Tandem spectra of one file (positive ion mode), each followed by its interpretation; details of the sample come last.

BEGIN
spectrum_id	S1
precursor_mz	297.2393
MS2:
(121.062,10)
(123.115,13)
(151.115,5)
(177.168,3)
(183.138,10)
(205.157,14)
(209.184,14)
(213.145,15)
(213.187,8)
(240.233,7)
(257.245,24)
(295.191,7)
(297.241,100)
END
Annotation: Tentative composition C18H33O3+. This scan alone may not settle the call. RT 404 s.

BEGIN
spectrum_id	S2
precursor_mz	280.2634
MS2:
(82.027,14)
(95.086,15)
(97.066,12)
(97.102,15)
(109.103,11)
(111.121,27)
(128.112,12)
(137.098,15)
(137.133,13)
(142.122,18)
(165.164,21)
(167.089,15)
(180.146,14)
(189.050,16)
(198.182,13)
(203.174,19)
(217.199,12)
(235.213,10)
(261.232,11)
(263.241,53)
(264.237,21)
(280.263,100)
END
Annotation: Ion C18H34NO+, likely [M+H]+ of C18H33NO; structure open. RT 408 s.

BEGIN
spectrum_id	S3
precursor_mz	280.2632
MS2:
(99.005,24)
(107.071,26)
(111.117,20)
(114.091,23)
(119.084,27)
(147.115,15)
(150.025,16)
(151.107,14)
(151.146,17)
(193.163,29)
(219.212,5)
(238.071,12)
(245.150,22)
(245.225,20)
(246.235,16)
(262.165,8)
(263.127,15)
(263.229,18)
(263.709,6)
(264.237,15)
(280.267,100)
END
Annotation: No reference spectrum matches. No confident formula. Neutral losses: H2O + NH3 to 245.225. Small ions: 111.117 C8H15+. RT 410 s.

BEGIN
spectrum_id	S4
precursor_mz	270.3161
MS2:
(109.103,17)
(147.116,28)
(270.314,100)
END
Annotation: Tentative composition C18H40N+. This scan alone may not settle the call. RT 412 s.

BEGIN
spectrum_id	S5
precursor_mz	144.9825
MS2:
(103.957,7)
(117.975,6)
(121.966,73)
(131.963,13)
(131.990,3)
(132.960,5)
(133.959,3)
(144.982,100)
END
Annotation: Reads as inorganic or metal-containing ion. (p = 0.80). RT 414 s.

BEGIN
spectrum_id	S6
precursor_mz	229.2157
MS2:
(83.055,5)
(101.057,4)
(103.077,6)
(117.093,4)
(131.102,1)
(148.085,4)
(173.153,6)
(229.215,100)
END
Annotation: Ion C14H29O2+, likely [M+H]+ of C14H28O2; structure open. RT 420 s.

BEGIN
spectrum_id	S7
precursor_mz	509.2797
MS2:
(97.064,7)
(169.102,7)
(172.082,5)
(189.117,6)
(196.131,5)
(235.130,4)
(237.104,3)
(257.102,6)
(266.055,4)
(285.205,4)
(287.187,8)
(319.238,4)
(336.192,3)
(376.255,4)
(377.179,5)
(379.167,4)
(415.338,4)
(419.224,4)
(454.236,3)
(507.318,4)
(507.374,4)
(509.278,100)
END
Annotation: Tentative composition C29H43NaO4P+. Another ion of the same compound would help confirm this. RT 420 s.

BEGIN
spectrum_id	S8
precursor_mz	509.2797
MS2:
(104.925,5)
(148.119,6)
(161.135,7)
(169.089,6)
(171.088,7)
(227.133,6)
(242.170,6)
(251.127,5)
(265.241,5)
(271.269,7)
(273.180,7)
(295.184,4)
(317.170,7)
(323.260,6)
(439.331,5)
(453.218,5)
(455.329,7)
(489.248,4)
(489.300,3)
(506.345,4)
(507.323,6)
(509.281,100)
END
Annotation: Tentative composition C29H43NaO4P+. Another ion of the same compound would help confirm this. RT 421 s.

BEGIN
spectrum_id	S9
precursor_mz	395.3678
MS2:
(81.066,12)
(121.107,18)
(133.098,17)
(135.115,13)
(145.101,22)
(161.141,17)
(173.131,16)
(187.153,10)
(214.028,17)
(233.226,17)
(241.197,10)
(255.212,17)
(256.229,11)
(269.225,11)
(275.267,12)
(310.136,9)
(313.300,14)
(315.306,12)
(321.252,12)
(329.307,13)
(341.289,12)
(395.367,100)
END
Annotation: Tentative composition C29H47+. This scan alone may not settle the call. RT 422 s.

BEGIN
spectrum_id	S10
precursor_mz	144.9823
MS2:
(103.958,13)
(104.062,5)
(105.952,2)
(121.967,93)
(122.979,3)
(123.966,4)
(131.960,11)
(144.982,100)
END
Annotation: The ion is C5H2N2NaS+. This scan alone may not settle the call. Much of the strong signal is not assigned to this ion. RT 425 s.

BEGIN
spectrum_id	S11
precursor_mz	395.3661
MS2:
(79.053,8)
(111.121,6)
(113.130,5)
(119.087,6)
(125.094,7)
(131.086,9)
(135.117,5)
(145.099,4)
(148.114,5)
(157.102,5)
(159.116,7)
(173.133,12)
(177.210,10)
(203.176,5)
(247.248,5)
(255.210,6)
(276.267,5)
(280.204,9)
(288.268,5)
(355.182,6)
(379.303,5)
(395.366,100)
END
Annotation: Tentative composition C29H47+. This scan alone may not settle the call. RT 428 s.

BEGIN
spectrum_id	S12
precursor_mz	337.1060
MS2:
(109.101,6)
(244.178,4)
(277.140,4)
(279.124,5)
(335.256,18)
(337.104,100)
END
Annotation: Tentative composition C18H18NaO5+. Another ion of the same compound would help confirm this. RT 428 s.

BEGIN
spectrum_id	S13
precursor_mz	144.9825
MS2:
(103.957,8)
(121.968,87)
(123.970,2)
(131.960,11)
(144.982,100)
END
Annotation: Tentative composition C5H2N2NaS+. This scan alone may not settle the call. RT 429 s.

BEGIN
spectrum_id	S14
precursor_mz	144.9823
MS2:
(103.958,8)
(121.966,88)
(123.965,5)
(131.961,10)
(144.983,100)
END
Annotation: Tentative composition C5H2N2NaS+. This scan alone may not settle the call. RT 430 s.

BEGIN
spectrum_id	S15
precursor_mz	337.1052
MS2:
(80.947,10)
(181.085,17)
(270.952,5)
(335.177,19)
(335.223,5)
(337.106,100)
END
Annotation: The ion is C18H18NaO5+. Another ion of the same compound would help confirm this. RT 430 s.

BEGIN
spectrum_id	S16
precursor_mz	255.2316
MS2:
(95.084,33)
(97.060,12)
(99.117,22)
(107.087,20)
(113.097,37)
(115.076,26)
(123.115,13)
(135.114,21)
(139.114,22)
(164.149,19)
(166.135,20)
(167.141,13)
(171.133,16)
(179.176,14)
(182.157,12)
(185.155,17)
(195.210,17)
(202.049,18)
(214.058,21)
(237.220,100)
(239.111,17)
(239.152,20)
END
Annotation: Peaks explained: 237.220 C16H29O+, 195.210 C14H27+, 115.076 C6H11O2+, 113.097 C7H13O+, 99.117 C7H15+. Ion C16H31O2+, likely [M+H]+ of C16H30O2; structure open. RT 432 s.

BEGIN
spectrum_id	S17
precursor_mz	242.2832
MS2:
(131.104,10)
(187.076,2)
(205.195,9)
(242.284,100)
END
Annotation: The ion is C16H36N+. RT 433 s.

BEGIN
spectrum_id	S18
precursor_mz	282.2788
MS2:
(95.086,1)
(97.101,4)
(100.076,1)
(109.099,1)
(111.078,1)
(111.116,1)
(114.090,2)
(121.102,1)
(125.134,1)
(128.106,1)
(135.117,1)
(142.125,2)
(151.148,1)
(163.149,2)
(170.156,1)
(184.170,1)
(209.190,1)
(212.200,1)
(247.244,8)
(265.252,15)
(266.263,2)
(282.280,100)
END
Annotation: Assigned ions: 265.252 C18H33O+, 247.244 C18H31+, 97.101 C7H13+. A weak lead: FA 18:1 amide, C18H35NO, [M+H]+. (p = 0.53). RT 434 s.

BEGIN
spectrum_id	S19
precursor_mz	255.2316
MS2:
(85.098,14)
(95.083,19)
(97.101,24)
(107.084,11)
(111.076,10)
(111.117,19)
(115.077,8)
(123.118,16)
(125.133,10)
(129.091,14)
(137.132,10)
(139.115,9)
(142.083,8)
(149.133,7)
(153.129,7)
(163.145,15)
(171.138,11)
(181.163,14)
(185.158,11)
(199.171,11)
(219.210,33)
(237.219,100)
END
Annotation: Ion C16H31O2+, likely [M+H]+ of C16H30O2; structure open. (p = 0.80). RT 435 s.
Structure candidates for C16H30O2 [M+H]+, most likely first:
- 5-Dodecyldihydro-2(3H)-furanone, CCCCCCCCCCCCC1CCC(=O)O1, p=7%
- 5-hexadecanolide, CCCCCCCCCCCC1CCCC(=O)O1, p=4%
- something else, p=89%

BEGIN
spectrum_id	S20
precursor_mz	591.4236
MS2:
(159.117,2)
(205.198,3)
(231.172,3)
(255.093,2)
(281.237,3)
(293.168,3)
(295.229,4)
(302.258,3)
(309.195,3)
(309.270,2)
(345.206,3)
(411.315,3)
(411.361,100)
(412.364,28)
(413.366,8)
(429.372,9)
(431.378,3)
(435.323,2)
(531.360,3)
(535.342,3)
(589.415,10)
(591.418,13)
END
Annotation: Ion C35H59O7+, likely [M+H]+ of C35H58O7; structure open. This scan alone may not settle the call. (p = 0.75). RT 436 s.
Structure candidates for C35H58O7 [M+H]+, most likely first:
- CCC(CCC(C)C1CCC2C3C(=O)C=C4CC(OC5OC(CO)C(O)C(O)C5O)CCC4(C)C3CCC12C)C(C)C, p=33%
- something else, p=67%

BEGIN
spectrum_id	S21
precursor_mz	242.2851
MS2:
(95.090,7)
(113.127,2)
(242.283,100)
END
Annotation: Tentative composition C16H36N+. This scan alone may not settle the call. RT 436 s.

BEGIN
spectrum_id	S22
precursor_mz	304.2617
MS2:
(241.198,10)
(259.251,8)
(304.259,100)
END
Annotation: The ion is C18H35NNaO+. Another ion of the same compound would help confirm this. RT 436 s.

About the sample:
Instrument: maXis
Run type: blank
Dataset: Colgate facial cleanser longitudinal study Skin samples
Keywords: Facial cleanser, skin, temporal
Accession: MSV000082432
